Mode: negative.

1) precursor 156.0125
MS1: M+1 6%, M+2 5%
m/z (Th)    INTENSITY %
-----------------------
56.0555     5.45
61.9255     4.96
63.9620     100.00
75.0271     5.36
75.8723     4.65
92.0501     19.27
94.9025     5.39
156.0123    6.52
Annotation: [M-H]- of C6H7NO2S; best candidate, uncertain: Benzenesulfonamide, NS(=O)(=O)c1ccccc1. Class: Benzene and substituted derivatives. (p = 0.66). It comes off at 435 s. Collision energy 35.
Peaks:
92.0501 C6H6N- (loss of O2S)
156.0123 C6H6NO2S- (precursor)
Ranked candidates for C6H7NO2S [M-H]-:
Benzenesulfonamide, NS(=O)(=O)c1ccccc1 0.66
something else 0.34

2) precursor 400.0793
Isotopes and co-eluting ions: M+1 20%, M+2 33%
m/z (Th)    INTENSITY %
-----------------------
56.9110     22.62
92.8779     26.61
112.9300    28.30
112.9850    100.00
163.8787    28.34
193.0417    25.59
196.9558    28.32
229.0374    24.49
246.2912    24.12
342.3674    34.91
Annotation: Likely inorganic or metal-containing ion. (p = 0.65). It comes off at 460 s. Collision energy 35.

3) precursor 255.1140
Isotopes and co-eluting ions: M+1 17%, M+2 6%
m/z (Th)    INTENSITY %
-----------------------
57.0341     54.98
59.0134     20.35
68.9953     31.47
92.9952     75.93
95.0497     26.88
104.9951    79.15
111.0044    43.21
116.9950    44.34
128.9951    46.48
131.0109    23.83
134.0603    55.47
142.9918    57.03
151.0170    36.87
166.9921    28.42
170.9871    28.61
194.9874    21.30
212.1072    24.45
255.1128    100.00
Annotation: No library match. No confident formula. Neutral losses: HNCO to 212.1072. It comes off at 488 s. Collision energy 35.

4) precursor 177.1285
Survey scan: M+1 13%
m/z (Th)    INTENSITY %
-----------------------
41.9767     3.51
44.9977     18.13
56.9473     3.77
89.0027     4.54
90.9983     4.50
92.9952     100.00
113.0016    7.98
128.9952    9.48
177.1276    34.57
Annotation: Ion formula C12H17O-; adduct and structure open. Possibly formed in the source. Much of the strong signal is not assigned to this ion. It comes off at 495 s. Collision energy 35.

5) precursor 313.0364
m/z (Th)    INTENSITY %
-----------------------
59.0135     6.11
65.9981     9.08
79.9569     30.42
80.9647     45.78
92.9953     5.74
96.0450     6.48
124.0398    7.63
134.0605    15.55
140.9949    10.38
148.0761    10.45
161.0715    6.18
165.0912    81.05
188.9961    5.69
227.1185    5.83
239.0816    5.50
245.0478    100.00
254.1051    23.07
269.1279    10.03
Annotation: C11H14NaO7S-; most likely C10H14O5S as [M-H+HCOONa]-. No structure assigned. Class: Organic sulfuric acids and derivatives. Another ion of the same compound would help confirm this. (p = 0.88) The spectrum may be mixed. It comes off at 497 s. Collision energy 35.
Peaks:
59.0135 C2H3O2-
80.9647 HO3S-
92.9953 C3H2NaO2-
165.0912 C10H13O2-
245.0478 C10H13O5S- (loss of CHNaO2)

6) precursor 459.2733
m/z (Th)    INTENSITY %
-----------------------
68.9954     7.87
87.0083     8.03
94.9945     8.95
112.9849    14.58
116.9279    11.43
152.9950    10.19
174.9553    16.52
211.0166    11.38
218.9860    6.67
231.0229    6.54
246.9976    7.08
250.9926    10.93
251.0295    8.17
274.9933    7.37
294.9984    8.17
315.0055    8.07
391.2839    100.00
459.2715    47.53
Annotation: Best ion formula, uncertain: C25H40NaO6-. Another ion of the same compound would help confirm this. (p = 0.86) The spectrum may be mixed. It comes off at 531 s. Collision energy 35.
Peaks:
68.9954 CH2NaO2-
87.0083 C3H3O3-
112.9849 C2H2NaO4-
391.2839 C24H39O4- (loss of CHNaO2)
459.2715 C25H40NaO6- (precursor)

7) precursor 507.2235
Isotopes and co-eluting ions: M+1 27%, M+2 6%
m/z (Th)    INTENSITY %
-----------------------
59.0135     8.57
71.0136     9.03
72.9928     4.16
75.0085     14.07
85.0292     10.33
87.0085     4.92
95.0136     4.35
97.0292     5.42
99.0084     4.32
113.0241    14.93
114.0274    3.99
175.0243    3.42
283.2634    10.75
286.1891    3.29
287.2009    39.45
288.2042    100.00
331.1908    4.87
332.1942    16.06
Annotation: Best ion formula, uncertain: C26H35O10-. Much of the strong signal is not assigned to this ion. It comes off at 542 s. Collision energy 35.

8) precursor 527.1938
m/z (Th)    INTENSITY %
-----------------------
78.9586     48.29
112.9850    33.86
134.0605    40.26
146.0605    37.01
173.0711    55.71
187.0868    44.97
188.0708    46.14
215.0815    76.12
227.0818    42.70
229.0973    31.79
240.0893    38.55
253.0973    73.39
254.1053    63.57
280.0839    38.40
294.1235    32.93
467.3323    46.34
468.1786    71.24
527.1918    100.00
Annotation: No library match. Tentative formulas, best first: C29H27N4O6-, score 0.28. The spectrum may be mixed. It comes off at 579 s. Collision energy 35.

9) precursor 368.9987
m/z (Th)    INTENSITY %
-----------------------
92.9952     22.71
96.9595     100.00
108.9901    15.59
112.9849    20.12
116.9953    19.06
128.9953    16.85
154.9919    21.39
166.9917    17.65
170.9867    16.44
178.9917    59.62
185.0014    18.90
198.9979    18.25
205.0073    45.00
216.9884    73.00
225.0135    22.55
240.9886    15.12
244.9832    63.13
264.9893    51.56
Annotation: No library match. No confident formula. The spectrum may be mixed. It comes off at 654 s. Collision energy 35.

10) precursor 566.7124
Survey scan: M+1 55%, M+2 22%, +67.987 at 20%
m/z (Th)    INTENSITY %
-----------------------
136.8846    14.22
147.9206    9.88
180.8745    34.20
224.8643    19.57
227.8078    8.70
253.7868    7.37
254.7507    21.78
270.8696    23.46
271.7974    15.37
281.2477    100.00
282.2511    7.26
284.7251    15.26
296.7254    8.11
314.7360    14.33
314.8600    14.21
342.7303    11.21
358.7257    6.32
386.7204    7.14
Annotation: Likely inorganic or metal-containing ion. (p = 0.65). It comes off at 784 s. Collision energy 35.

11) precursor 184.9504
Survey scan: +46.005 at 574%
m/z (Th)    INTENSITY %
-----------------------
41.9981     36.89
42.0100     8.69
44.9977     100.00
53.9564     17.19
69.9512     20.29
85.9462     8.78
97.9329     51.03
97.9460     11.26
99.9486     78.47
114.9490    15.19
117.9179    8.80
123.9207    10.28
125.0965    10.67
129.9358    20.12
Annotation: Likely inorganic or metal-containing ion. (p = 0.65). It comes off at 798 s. Collision energy 35.

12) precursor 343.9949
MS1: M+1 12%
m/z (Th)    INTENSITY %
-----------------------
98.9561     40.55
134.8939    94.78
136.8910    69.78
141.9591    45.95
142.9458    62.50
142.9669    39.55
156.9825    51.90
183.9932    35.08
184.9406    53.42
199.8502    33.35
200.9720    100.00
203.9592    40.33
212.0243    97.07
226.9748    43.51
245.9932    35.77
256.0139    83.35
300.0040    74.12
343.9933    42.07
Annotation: Likely inorganic or metal-containing ion. (p = 0.80). It comes off at 824 s. Collision energy 35.

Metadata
Organism or sample type: Homo sapiens
Instrument: Thermo Orbitrap Fusion Lumos Tribrid
Method: reversed-phase negative
Material: bone marrow serum
Clinical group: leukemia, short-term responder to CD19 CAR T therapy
Time: day 28 after CAR T infusion
Treatment: CD19 CAR T cell therapy
Sample metadata: outcome: Short term responders
Data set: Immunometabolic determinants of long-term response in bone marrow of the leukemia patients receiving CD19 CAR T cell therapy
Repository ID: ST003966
